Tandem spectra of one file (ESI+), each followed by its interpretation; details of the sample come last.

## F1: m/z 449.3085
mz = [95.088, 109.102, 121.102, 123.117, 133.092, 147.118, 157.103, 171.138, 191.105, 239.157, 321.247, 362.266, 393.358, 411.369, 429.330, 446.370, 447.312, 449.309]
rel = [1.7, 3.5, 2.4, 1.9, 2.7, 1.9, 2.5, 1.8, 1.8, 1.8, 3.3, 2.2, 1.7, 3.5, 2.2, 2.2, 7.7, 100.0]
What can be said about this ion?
The ion is C28H42NaO3+. Another ion of the same compound would help confirm this. Observed at 8.1 min.
Fragment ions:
  449.309: precursor
  321.247: C20H33O3+
  171.138: C10H19O2+
  157.103: C12H13+
  147.118: C11H15+
  121.102: C9H13+
  109.102: C8H13+

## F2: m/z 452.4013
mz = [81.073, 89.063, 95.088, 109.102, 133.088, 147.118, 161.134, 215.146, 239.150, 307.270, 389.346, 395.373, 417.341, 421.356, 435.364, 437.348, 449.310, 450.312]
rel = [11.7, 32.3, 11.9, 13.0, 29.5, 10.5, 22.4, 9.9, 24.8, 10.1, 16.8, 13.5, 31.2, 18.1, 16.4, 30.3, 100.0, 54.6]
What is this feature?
Tentative composition C24H54NO6+. A better scan would help confirm this. Some main peaks are unassigned, so the spectrum may be mixed. Observed at 8.1 min.

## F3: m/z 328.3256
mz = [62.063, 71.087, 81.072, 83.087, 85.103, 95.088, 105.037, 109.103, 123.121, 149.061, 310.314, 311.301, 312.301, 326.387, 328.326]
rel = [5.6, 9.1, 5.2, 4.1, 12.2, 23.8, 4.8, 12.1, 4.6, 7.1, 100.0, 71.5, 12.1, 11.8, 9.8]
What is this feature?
[M+H]+ of C20H41NO2; a weak lead is NAE 18:0, CCCCCCCCCCCCCCCCCC(=O)NCCO or something close to it. A better scan would help confirm this. Observed at 8.2 min.
Fragment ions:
  328.326: precursor
  310.314: C20H40NO+ (H2O lost)
  109.103: C8H13+
  85.103: C6H13+
  83.087: C6H11+
  81.072: C6H9+
  71.087: C5H11+
Possible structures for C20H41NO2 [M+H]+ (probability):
  0.27 NAE 18:0, CCCCCCCCCCCCCCCCCC(=O)NCCO
  0.73 not listed

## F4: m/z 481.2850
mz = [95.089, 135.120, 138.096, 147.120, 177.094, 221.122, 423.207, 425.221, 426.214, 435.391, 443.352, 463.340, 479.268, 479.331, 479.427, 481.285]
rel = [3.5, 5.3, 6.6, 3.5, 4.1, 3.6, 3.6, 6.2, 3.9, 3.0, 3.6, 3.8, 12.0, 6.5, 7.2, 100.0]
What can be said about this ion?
Tentative composition C32H37N2O2+. A better scan would help confirm this. Observed at 8.3 min.

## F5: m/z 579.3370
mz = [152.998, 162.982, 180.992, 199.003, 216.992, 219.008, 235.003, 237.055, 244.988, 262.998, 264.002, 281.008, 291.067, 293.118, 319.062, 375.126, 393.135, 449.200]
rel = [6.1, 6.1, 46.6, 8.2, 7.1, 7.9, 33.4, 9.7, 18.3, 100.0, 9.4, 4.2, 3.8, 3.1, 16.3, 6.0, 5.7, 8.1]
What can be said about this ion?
Tentative composition C28H52O10P+. A better scan would help confirm this. Observed at 8.2 min.

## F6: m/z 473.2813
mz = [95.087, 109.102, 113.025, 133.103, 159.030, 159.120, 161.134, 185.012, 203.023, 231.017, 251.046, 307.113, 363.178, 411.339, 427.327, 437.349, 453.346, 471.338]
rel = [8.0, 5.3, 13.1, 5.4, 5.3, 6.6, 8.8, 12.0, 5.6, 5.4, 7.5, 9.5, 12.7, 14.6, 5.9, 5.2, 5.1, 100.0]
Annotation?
Fragments with one fitting formula: 113.025 C5H5O3+, 109.102 C8H13+, 95.087 C7H11+. Observed at 8.1 min.

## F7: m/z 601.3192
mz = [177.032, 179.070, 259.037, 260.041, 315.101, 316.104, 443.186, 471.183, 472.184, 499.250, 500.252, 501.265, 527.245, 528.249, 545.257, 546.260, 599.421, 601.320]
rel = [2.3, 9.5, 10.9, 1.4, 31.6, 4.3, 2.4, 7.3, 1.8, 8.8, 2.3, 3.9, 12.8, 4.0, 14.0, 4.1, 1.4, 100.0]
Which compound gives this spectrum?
Ion C28H51NaO10P+, likely [M+Na]+ of C28H51O10P; structure open. A better scan would help confirm this. Observed at 8.2 min.
Fragment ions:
  601.320: precursor
  545.257: C24H43NaO10P+ (C4H8 lost)
  527.245: C24H41NaO9P+ (C4H10O lost)
  471.183: C20H33NaO9P+

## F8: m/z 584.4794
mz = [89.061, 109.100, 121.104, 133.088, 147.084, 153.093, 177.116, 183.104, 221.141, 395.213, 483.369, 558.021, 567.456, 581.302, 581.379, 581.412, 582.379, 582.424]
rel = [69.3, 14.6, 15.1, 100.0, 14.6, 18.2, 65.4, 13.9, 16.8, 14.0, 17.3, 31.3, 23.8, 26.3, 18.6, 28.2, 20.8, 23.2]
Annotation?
Tentative composition C30H66NO9+. A better scan would help confirm this. Observed at 8.1 min.
Fragment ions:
  221.141: C10H21O5+
  183.104: C10H15O3+
  153.093: C9H13O2+
  133.088: C6H13O3+
  109.100: C8H13+
  89.061: C4H9O2+

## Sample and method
Organism or sample type: Homo sapiens
Acquired on: maXis
Preparation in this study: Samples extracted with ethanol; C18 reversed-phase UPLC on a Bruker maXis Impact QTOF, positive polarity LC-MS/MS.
Clinical group: healthy late preterm infant
Material: feces
Method: C18 RP-UPLC maXis Impact positive mode
